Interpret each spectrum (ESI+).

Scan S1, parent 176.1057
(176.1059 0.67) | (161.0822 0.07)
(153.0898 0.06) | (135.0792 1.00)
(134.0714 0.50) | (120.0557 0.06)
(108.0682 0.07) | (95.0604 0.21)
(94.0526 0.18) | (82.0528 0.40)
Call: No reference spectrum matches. No formula scored well. Low-mass fragments fit 161.0822 C8H9N4+, 134.0714 C7H8N3+, 120.0557 C6H6N3+. Retention 369 s.

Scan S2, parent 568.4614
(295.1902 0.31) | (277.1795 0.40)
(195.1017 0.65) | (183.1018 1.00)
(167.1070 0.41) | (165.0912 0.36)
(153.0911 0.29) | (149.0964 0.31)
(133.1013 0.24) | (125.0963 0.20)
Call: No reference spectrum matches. No formula scored well. Retention 369 s.

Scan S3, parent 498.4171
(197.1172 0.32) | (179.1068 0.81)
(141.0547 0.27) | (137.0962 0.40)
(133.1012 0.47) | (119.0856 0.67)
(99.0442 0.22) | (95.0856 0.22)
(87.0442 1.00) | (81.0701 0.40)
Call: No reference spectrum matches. Formula candidates: C29H56NO5+ (100% of fragment height). Low-mass fragments fit 141.0547 C7H9O3+, 137.0962 C9H13O+, 119.0856 C9H11+, 99.0442 C5H7O2+, 95.0856 C7H11+, 87.0442 C4H7O2+, 81.0701 C6H9+. Retention 370 s.

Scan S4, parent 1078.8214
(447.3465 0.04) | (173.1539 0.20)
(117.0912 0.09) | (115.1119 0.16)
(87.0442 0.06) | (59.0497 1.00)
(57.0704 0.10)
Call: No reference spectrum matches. No formula scored well. Low-mass fragments fit 173.1539 C10H21O2+, 117.0912 C6H13O2+, 115.1119 C7H15O+, 87.0442 C4H7O2+, 59.0497 C3H7O+, 57.0704 C4H9+. Retention 371 s.

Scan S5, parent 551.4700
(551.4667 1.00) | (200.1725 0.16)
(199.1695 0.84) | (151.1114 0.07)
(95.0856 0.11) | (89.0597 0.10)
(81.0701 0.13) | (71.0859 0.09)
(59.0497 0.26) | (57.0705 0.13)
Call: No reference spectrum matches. No formula scored well. Low-mass fragments fit 95.0856 C7H11+, 89.0597 C4H9O2+, 81.0701 C6H9+, 71.0859 C5H11+, 59.0497 C3H7O+, 57.0705 C4H9+. Retention 371 s.

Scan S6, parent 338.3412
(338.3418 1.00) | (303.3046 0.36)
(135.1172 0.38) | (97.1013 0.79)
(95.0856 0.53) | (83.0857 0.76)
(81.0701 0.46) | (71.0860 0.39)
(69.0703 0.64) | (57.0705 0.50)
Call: Ion C22H44NO+, likely [M+H]+ of C22H43NO; structure open. Confidence 0.95. Retention 372 s.
Assigned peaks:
- 57.0705 C4H9+
- 69.0703 C5H9+
- 71.0860 C5H11+
- 81.0701 C6H9+
- 83.0857 C6H11+
- 95.0856 C7H11+
- 97.1013 C7H13+
- 135.1172 C10H15+
- 303.3046 C22H39+ (loss of H2O + NH3)
- 338.3418 precursor

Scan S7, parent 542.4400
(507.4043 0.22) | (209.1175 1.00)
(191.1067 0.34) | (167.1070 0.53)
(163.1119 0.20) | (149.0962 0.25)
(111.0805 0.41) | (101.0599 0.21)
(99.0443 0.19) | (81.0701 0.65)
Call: Best ion formula, uncertain: C31H60NO6+. A better scan would help confirm this. Confidence 0.70. Retention 372 s.
Assigned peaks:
- 81.0701 C6H9+
- 99.0443 C5H7O2+
- 101.0599 C5H9O2+
- 111.0805 C7H11O+
- 163.1119 C11H15O+
- 167.1070 C10H15O2+
- 191.1067 C12H15O2+
- 209.1175 C12H17O3+
- 507.4043 C31H55O5+ (loss of H2O + NH3)

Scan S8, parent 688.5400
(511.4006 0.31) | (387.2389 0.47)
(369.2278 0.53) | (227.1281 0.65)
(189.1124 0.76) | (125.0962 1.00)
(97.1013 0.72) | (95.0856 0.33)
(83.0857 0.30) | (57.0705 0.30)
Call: Best ion formula, uncertain: C38H74NO9+. Retention 372 s.
Assigned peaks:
- 57.0705 C4H9+
- 83.0857 C6H11+
- 95.0856 C7H11+
- 97.1013 C7H13+
- 189.1124 C9H17O4+
- 227.1281 C12H19O4+
- 369.2278 C20H33O6+
- 387.2389 C20H35O7+
- 511.4006 C30H55O6+ (loss of C8H19NO3)

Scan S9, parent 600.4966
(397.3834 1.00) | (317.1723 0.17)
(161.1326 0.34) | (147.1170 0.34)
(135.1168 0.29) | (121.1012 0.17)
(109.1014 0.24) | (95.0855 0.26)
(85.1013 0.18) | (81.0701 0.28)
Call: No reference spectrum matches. Formula candidates: C38H66NO4+ (92% of fragment height). Low-mass fragments fit 161.1326 C12H17+, 147.1170 C11H15+, 135.1168 C10H15+, 109.1014 C8H13+, 95.0855 C7H11+, 85.1013 C6H13+, 81.0701 C6H9+. Retention 373 s.

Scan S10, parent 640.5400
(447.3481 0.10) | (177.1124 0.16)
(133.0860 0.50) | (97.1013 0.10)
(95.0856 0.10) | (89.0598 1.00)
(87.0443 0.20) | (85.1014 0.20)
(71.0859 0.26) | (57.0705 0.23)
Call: Tentatively CCCCCCCCCCCCCCCCCCOCCOCCOCCOCCOCCOCCOCCOCCO or a related isomer (C34H70O9, [M+NH4]+). Confidence 0.58. Retention 374 s.
Ranked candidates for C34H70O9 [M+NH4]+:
- CCCCCCCCCCCCCCCCCCOCCOCCOCCOCCOCCOCCOCCOCCO (0.58)
- other (0.42)
Assigned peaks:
- 57.0705 C4H9+
- 71.0859 C5H11+
- 85.1014 C6H13+
- 87.0443 C4H7O2+
- 95.0856 C7H11+
- 97.1013 C7H13+

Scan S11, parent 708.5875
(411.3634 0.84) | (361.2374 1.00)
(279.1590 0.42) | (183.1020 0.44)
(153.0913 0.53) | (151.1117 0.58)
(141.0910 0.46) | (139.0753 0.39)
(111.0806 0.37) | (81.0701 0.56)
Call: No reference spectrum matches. No formula scored well. Low-mass fragments fit 151.1117 C10H15O+, 141.0910 C8H13O2+, 111.0806 C7H11O+, 81.0701 C6H9+. Retention 374 s.

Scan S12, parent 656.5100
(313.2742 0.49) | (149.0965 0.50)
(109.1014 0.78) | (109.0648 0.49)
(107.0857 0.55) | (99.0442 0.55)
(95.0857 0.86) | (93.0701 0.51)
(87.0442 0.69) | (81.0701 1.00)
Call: Tentatively Squamostatin-A, CCCCCCC(O)CCCC(O)C1CCC(C(O)CCC(O)C2CCC(CCCCCCCCCC3=CC(C)OC3=O)O2)O1 or a related isomer (C37H66O8, [M+NH4]+). Class: Fatty Acyls. Confidence 0.50. Retention 374 s.
Assigned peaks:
- 81.0701 C6H9+
- 87.0442 C4H7O2+
- 93.0701 C7H9+
- 95.0857 C7H11+
- 99.0442 C5H7O2+
- 107.0857 C8H11+
- 109.0648 C7H9O+
- 109.1014 C8H13+
- 313.2742 C19H37O3+

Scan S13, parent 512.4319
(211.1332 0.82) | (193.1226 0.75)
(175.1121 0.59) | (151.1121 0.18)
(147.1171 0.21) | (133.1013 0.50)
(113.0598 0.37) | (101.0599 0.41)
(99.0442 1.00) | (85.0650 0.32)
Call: Ion C30H58NO5+, likely [M+NH4]+ of C30H54O5; structure open. Confidence 0.77. Retention 374 s.
Assigned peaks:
- 85.0650 C5H9O+
- 99.0442 C5H7O2+
- 101.0599 C5H9O2+
- 113.0598 C6H9O2+
- 147.1171 C11H15+
- 151.1121 C10H15O+
- 175.1121 C12H15O+
- 193.1226 C12H17O2+
- 211.1332 C12H19O3+

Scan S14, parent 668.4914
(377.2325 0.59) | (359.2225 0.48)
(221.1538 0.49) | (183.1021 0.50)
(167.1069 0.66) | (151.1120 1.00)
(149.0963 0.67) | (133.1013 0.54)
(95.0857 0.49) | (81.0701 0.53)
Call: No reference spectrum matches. Formula candidates: C41H66NO6+ (100% of fragment height). Low-mass fragments fit 151.1120 C10H15O+, 95.0857 C7H11+, 81.0701 C6H9+. Retention 375 s.

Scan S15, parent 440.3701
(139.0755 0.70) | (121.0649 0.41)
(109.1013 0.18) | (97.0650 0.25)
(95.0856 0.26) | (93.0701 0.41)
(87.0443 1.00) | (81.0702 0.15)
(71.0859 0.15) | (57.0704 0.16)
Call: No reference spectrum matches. No formula scored well. Low-mass fragments fit 121.0649 C8H9O+, 109.1013 C8H13+, 97.0650 C6H9O+, 95.0856 C7H11+, 93.0701 C7H9+, 87.0443 C4H7O2+, 81.0702 C6H9+, 71.0859 C5H11+, 57.0704 C4H9+. Retention 376 s.

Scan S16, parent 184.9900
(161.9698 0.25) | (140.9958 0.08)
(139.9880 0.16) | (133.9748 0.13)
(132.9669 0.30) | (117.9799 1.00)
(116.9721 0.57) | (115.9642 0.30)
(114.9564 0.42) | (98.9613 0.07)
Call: Likely inorganic or metal-containing ion. Confidence 0.80. Retention 376 s.

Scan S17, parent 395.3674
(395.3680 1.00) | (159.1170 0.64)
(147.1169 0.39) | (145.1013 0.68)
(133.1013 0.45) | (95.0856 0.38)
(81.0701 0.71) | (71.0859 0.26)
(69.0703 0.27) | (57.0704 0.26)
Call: Ion C29H47+, likely [M+H-2H2O]+ of C29H50O2; structure open. Class: Steroids and steroid derivatives. Confidence 0.86. Retention 377 s.
Assigned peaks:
- 57.0704 C4H9+
- 69.0703 C5H9+
- 71.0859 C5H11+
- 81.0701 C6H9+
- 95.0856 C7H11+
- 145.1013 C11H13+
- 147.1169 C11H15+
- 159.1170 C12H15+
- 395.3680 precursor

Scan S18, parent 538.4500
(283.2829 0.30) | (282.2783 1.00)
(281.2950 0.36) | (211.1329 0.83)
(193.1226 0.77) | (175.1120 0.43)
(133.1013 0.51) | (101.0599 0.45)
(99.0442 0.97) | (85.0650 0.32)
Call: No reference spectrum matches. No formula scored well. Low-mass fragments fit 101.0599 C5H9O2+, 99.0442 C5H7O2+, 85.0650 C5H9O+. Retention 377 s.

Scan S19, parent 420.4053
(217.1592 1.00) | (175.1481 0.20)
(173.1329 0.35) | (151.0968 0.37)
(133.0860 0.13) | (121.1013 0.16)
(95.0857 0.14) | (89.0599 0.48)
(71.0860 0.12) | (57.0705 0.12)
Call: Ion C24H54NO4+, likely [M+NH4]+ of C24H50O4; structure open. Class: Organooxygen compounds. Confidence 0.98. Retention 378 s.
Ranked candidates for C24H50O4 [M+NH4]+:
- 2-[2-(2-octadecoxyethoxy)ethoxy]ethanol, CCCCCCCCCCCCCCCCCCOCCOCCOCCO (0.43)
- other (0.57)
Assigned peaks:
- 57.0705 C4H9+
- 71.0860 C5H11+
- 95.0857 C7H11+
- 151.0968 C6H15O4+
- 175.1481 C13H19+

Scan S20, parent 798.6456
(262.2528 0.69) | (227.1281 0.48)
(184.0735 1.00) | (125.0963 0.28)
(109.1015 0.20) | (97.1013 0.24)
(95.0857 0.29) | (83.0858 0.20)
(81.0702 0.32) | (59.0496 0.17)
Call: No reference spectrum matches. No formula scored well. Low-mass fragments fit 109.1015 C8H13+, 97.1013 C7H13+, 95.0857 C7H11+, 83.0858 C6H11+, 81.0702 C6H9+, 59.0496 C3H7O+. Retention 378 s.

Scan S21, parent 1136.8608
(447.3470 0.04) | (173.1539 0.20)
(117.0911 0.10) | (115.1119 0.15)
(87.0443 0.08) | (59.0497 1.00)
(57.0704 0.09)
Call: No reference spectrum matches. No formula scored well. Low-mass fragments fit 173.1539 C10H21O2+, 117.0911 C6H13O2+, 115.1119 C7H15O+, 87.0443 C4H7O2+, 59.0497 C3H7O+, 57.0704 C4H9+. Retention 379 s.

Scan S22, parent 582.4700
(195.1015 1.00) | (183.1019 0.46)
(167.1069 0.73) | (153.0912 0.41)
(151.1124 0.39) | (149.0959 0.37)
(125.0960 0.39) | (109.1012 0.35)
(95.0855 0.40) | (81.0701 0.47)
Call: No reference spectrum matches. Formula candidates: C34H64NO6+ (96% of fragment height). Low-mass fragments fit 151.1124 C10H15O+, 109.1012 C8H13+, 95.0855 C7H11+, 81.0701 C6H9+. Retention 381 s.

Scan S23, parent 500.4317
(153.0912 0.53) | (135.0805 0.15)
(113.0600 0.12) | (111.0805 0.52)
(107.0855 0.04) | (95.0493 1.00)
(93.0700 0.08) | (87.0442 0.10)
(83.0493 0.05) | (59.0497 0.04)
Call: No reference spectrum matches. Formula candidates: C29H58NO5+ (92% of fragment height). Under C29H58NO5+: fragments: 153.0912 C9H13O2+, 113.0600 C6H9O2+, 111.0805 C7H11O+, 107.0855 C8H11+, 95.0493 C6H7O+, 93.0700 C7H9+, 87.0442 C4H7O2+, 83.0493 C5H7O+, 59.0497 C3H7O+. Retention 381 s.

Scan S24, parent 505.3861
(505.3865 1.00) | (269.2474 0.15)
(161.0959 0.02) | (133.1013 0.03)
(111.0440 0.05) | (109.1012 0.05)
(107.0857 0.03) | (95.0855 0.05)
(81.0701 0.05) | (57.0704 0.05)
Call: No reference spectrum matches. No formula scored well. Low-mass fragments fit 111.0440 C6H7O2+, 109.1012 C8H13+, 107.0857 C8H11+, 95.0855 C7H11+, 81.0701 C6H9+, 57.0704 C4H9+. Retention 381 s.

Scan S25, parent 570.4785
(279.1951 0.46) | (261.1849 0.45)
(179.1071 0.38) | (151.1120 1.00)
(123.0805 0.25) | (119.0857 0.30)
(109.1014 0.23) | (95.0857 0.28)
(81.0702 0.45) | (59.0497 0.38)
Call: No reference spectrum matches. No formula scored well. Low-mass fragments fit 151.1120 C10H15O+, 119.0857 C9H11+, 109.1014 C8H13+, 95.0857 C7H11+, 81.0702 C6H9+, 59.0497 C3H7O+. Retention 381 s.

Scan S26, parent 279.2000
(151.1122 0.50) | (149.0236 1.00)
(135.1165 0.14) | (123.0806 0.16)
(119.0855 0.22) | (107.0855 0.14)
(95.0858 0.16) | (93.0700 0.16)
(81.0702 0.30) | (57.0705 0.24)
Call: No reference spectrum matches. No formula scored well. Low-mass fragments fit 57.0705 C4H9+. Retention 381 s.

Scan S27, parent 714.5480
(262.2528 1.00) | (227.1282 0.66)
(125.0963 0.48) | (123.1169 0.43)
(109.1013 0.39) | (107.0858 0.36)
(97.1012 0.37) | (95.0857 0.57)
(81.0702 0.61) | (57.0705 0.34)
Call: Ion C40H76NO9+, likely [M+H]+ of C40H75NO9; structure open. A better scan would help confirm this. Confidence 0.73. Retention 382 s.
Assigned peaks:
- 57.0705 C4H9+
- 81.0702 C6H9+
- 95.0857 C7H11+
- 97.1012 C7H13+
- 107.0858 C8H11+
- 109.1013 C8H13+
- 123.1169 C9H15+
- 227.1282 C12H19O4+
- 262.2528 C18H32N+

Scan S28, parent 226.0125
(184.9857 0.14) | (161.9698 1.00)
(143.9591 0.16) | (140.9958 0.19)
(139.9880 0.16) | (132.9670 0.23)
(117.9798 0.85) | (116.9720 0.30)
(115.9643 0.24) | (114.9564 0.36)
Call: Likely inorganic or metal-containing ion. Confidence 0.80. Retention 383 s.

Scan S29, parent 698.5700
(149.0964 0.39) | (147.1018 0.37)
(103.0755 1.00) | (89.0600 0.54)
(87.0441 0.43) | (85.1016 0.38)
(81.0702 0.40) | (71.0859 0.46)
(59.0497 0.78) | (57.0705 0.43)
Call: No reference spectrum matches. Formula candidates: C44H76NO5+ (100% of fragment height). Low-mass fragments fit 147.1018 C7H15O3+, 103.0755 C5H11O2+, 89.0600 C4H9O2+, 87.0441 C4H7O2+, 85.1016 C6H13+, 81.0702 C6H9+, 71.0859 C5H11+, 59.0497 C3H7O+, 57.0705 C4H9+. Retention 383 s.

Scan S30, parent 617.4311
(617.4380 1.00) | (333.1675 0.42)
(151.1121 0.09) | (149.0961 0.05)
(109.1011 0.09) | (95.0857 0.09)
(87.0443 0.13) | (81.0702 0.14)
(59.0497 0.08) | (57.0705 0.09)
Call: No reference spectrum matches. No formula scored well. Low-mass fragments fit 151.1121 C10H15O+, 109.1011 C8H13+, 95.0857 C7H11+, 87.0443 C4H7O2+, 81.0702 C6H9+, 59.0497 C3H7O+, 57.0705 C4H9+. Retention 383 s.

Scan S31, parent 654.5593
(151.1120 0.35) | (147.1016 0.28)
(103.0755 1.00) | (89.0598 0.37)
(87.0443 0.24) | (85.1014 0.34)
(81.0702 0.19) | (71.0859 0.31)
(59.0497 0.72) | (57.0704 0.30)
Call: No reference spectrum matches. No formula scored well. Low-mass fragments fit 151.1120 C10H15O+, 147.1016 C7H15O3+, 103.0755 C5H11O2+, 89.0598 C4H9O2+, 87.0443 C4H7O2+, 85.1014 C6H13+, 81.0702 C6H9+, 71.0859 C5H11+, 59.0497 C3H7O+, 57.0704 C4H9+. Retention 385 s.

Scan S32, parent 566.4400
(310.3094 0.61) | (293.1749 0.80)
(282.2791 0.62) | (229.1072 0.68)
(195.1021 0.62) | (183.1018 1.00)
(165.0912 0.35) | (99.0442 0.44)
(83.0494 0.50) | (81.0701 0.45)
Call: Best ion formula, uncertain: C33H60NO6+. This ion alone may not settle the call. Confidence 0.65. Retention 385 s.
Assigned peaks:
- 81.0701 C6H9+
- 83.0494 C5H7O+
- 99.0442 C5H7O2+
- 165.0912 C10H13O2+
- 183.1018 C10H15O3+
- 195.1021 C11H15O3+
- 229.1072 C11H17O5+
- 282.2791 C18H36NO+
- 293.1749 C17H25O4+
- 310.3094 C20H40NO+

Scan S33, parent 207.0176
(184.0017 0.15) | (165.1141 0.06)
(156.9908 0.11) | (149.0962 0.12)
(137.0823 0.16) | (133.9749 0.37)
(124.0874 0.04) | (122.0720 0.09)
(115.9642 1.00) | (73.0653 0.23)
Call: Likely inorganic or metal-containing ion. A better scan would help confirm this. Confidence 0.78. Retention 386 s.

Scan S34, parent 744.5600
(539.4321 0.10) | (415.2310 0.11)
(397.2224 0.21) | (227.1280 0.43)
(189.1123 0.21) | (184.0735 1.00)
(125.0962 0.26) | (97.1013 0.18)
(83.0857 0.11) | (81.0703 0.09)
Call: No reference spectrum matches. No formula scored well. Low-mass fragments fit 97.1013 C7H13+, 83.0857 C6H11+, 81.0703 C6H9+. Retention 386 s.

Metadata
Sample origin: Homo sapiens
MS platform: Q Exactive
Preparation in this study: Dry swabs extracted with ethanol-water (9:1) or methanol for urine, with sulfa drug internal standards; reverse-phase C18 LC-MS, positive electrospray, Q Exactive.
Material: arm skin
Method: C18 positive ESI, Q Exactive
Extract: ethanol-water (9:1)
Clinical group: healthy
Data set: Amerindians UrbanizationGradient
